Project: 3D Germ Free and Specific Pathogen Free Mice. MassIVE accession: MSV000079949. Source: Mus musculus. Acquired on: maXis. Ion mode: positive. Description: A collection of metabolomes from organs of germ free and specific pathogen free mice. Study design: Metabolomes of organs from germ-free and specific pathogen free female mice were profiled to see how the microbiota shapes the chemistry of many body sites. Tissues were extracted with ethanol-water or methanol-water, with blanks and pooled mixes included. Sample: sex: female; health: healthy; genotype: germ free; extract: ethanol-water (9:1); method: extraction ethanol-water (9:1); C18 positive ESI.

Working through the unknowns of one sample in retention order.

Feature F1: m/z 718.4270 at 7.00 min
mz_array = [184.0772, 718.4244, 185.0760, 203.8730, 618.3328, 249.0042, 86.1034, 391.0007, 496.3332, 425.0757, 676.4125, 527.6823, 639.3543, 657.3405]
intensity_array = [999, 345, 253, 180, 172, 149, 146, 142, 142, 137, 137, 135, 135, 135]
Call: Tentative composition C36H65NO11P+.

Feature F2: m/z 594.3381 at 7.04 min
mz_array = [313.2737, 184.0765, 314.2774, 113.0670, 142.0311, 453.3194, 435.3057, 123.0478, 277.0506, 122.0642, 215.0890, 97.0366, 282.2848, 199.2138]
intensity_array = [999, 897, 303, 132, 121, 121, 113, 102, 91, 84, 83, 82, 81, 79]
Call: Mass differences fit C2H8NO4P to 453.3194. Tentative composition C28H53NO10P+. A better scan would help confirm this.

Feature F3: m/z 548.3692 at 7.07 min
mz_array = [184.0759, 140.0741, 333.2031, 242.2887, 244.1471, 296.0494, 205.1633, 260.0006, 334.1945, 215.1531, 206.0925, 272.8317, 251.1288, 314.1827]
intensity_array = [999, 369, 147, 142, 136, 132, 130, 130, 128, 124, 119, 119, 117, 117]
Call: Tentatively the lipid LPC 20:2 or its isomer PC O-20:2 (C28H54NO7P, [M+H]+). A better scan would help confirm this.

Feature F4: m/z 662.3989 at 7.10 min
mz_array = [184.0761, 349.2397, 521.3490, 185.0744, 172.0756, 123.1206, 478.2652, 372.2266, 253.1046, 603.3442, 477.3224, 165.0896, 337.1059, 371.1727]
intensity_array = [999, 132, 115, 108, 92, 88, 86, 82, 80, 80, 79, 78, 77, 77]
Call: Tentative composition C33H61NO10P+. A better scan would help confirm this.

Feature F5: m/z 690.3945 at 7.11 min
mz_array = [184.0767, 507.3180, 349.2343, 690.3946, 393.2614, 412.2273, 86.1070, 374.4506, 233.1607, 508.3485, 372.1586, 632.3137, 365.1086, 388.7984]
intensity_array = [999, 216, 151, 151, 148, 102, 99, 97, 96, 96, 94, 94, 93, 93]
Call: Tentatively the lipid PC 26:4;O3 (C34H60NO11P, [M+H]+). A better scan would help confirm this.

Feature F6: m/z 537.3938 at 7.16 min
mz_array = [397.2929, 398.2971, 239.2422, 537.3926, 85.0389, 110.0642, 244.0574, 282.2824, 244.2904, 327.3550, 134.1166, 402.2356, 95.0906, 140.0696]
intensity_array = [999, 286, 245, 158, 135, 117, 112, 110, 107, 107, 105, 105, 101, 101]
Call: No formula scored well. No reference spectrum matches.

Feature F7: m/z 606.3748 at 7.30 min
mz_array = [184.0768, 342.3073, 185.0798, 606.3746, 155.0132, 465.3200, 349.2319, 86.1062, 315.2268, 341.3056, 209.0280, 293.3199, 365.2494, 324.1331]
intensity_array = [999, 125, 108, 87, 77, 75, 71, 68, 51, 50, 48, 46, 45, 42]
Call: Tentatively the lipid PC 22:2;O (C30H56NO9P, [M+H]+). A better scan would help confirm this.

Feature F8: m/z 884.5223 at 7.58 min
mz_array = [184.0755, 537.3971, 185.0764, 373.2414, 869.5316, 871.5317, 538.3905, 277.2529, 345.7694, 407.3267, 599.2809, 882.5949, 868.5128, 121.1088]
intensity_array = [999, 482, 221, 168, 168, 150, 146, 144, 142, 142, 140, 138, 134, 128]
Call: Tentative composition C46H79NO13P+. A better scan would help confirm this.

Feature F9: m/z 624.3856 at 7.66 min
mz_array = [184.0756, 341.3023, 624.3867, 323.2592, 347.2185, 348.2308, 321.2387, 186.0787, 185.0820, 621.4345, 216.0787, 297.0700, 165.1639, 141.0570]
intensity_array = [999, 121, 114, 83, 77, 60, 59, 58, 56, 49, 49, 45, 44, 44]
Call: Tentative composition C30H59NO10P+.

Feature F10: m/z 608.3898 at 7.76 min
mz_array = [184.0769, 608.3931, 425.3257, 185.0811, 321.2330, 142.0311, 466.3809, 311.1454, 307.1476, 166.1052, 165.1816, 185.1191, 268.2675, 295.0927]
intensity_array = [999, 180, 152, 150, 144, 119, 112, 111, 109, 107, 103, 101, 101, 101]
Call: Tentative composition C30H59NO9P+. A better scan would help confirm this.

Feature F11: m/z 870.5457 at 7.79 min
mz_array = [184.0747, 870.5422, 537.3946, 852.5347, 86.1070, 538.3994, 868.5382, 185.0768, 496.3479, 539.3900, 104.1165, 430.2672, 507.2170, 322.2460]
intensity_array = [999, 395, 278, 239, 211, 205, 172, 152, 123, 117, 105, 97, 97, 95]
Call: Mass differences fit H2O to 852.5347. Tentative composition C46H81NO12P+.

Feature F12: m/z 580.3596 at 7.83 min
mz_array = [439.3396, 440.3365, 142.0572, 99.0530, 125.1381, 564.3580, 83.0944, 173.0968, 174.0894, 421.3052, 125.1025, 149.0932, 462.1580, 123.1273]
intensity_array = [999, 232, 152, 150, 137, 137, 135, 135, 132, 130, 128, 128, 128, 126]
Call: Mass differences fit C2H8NO4P to 439.3396. Tentative composition C28H55NO9P+. A better scan would help confirm this.

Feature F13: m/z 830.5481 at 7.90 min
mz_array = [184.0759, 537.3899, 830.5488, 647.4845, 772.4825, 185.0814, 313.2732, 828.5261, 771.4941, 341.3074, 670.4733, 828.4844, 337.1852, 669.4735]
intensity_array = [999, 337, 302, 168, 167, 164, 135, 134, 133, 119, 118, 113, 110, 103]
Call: Tentative composition C44H81NO11P+. A better scan would help confirm this.

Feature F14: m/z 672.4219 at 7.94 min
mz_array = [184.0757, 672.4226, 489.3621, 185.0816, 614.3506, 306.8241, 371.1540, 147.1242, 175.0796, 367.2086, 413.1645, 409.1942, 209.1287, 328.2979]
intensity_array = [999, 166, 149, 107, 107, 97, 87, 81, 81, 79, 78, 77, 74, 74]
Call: Tentative composition C33H64NNaO9P+. A better scan would help confirm this.

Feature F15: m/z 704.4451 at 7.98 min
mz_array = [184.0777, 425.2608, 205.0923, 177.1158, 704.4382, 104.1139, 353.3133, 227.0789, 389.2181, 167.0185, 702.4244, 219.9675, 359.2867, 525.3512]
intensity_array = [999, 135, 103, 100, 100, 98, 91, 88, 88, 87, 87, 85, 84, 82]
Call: Tentative composition C36H67NO10P+. A better scan would help confirm this. Much of the strong signal is not assigned to this ion.

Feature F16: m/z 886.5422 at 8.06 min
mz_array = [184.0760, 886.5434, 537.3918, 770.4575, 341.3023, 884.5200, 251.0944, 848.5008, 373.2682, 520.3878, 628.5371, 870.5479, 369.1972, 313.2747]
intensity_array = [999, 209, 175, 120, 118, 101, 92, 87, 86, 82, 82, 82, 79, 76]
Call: Tentative composition C46H81NO13P+.
Structure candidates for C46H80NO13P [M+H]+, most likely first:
CCCCCC(O)C=CC1C(O)CC(O)C1CC(=O)CCCCC(=O)OCC(COP(=O)([O-])OCC[N+](C)(C)C)OC(=O)CCCCCCCCc1oc(CCC)c(C)c1C: 0.09
CCCCCC(O)C=CC1OC(O)CC(O)C1CC=CCCCC(=O)OC(COC(=O)CCCCCCCCc1oc(CCC)c(C)c1C)COP(=O)([O-])OCC[N+](C)(C)C: 0.09
CCCCCC(O)C=CC1C(O)CC(O)C1CC(=O)CCCCC(=O)OC(COC(=O)CCCCCCCCc1oc(CCC)c(C)c1C)COP(=O)([O-])OCC[N+](C)(C)C: 0.07
CCCCCC(O)C=CC1OC(O)CC(O)C1CC=CCCCC(=O)OCC(COP(=O)([O-])OCC[N+](C)(C)C)OC(=O)CCCCCCCCc1oc(CCC)c(C)c1C: 0.04
not listed: 0.71

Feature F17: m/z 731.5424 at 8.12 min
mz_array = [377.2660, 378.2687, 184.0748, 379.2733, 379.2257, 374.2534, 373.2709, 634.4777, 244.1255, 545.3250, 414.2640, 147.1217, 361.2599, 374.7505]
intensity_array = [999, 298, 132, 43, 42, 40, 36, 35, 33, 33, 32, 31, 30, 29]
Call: The ion is C42H76NaO8+. A better scan would help confirm this.

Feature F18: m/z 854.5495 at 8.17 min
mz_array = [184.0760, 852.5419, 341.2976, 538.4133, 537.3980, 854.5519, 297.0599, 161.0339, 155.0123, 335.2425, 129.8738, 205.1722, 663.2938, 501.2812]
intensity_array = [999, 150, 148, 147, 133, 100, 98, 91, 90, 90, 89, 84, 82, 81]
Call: Tentative composition C46H81NO11P+. A better scan would help confirm this.

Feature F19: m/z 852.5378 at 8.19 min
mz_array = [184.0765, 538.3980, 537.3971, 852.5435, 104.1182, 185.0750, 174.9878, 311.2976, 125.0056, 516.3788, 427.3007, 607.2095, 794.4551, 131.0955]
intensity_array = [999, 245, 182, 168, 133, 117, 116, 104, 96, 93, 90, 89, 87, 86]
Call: Tentatively the lipid PC 38:7;O3 (C46H78NO11P, [M+H]+).

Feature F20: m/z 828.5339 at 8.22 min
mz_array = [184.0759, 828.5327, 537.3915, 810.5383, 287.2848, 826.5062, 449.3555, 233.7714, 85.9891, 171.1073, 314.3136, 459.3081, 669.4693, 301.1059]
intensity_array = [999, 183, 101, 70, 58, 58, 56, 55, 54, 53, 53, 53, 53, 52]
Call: Tentative composition C44H79NO11P+.
Structure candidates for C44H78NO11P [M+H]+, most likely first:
CCCCCC=CCC1C(=CC2OC2CCCC(=O)OC(COC(=O)CCCCCCCCCCCCCCC)COP(=O)([O-])OCC[N+](C)(C)C)C(=O)CC1O: 0.38
not listed: 0.62

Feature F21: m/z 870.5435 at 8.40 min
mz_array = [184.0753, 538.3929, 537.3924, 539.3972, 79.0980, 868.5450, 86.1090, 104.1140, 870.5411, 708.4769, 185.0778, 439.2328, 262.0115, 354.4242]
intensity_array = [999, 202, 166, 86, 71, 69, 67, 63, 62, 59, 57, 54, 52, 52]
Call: Tentative composition C46H81NO12P+. A better scan would help confirm this.

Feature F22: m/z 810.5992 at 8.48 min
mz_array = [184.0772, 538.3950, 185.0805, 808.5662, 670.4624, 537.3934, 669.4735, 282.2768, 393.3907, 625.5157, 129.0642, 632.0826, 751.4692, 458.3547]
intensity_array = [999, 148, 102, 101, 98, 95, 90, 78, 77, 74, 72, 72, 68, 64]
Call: The ion is C46H85NO8P+.

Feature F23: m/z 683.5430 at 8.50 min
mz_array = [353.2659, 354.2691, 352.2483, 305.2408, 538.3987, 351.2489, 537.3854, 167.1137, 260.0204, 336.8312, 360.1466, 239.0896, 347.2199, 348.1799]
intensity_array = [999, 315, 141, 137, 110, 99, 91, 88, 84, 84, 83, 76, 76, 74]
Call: The ion is C38H76NaO8+. A better scan would help confirm this.

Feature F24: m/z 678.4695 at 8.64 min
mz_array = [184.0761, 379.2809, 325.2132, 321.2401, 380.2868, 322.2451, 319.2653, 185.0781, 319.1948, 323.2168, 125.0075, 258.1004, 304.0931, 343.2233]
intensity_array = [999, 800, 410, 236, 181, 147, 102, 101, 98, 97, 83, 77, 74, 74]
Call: Tentative composition C35H69NO9P+. A better scan would help confirm this.

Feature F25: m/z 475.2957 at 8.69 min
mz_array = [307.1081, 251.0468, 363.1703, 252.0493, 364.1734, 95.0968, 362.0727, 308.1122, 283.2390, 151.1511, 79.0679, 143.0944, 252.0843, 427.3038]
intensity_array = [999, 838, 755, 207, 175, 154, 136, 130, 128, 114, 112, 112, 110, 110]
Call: Likely formula C28H43O4P ([M+H]+, ion C28H44O4P+). Likely class: Organic phosphoric acids and derivatives.
Structure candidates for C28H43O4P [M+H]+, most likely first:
CC(C)(C)CC(C)(C)c1ccc(OP(=O)(O)Oc2ccc(C(C)(C)CC(C)(C)C)cc2)cc1: 0.29
bis(4-tert-butylphenyl) 2-ethylhexyl phosphate, CCCCC(CC)COP(=O)(Oc1ccc(C(C)(C)C)cc1)Oc1ccc(C(C)(C)C)cc1: 0.10
bis(2,4-ditert-butylphenyl) hydrogen phosphate, CC(C)(C)c1ccc(OP(=O)(O)Oc2ccc(C(C)(C)C)cc2C(C)(C)C)c(C(C)(C)C)c1: 0.06
2-hexyldecyl diphenyl phosphate, CCCCCCCCC(CCCCCC)COP(=O)(Oc1ccccc1)Oc1ccccc1: 0.06
bis(4-octylphenyl) hydrogen phosphate, CCCCCCCCc1ccc(OP(=O)(O)Oc2ccc(CCCCCCCC)cc2)cc1: 0.05
not listed: 0.44

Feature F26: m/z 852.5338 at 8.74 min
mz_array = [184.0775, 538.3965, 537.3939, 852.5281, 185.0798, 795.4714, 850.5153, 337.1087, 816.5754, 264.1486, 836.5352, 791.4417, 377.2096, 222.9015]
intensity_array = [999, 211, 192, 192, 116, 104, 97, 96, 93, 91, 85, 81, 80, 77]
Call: Tentative composition C46H79NO11P+. A better scan would help confirm this.

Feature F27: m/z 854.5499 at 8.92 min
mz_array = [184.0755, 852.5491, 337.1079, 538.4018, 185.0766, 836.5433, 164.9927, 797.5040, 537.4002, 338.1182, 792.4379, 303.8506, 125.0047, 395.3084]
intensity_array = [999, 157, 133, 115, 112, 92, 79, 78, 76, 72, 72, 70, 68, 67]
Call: Likely formula C46H80NO11P ([M+H]+, ion C46H81NO11P+).

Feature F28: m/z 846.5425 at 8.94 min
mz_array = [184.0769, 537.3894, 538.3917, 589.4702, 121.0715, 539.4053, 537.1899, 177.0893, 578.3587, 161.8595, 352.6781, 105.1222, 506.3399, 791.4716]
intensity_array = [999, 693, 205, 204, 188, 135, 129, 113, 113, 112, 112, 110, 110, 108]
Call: Tentative composition C44H81NO12P+. A better scan would help confirm this.

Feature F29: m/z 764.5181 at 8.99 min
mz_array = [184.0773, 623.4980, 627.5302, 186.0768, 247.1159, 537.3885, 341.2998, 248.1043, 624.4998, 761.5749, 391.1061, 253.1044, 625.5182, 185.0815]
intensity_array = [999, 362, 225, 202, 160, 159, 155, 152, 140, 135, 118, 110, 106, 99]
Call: Mass differences fit C2H8NO4P to 623.4980. Tentative composition C43H75NO8P+.
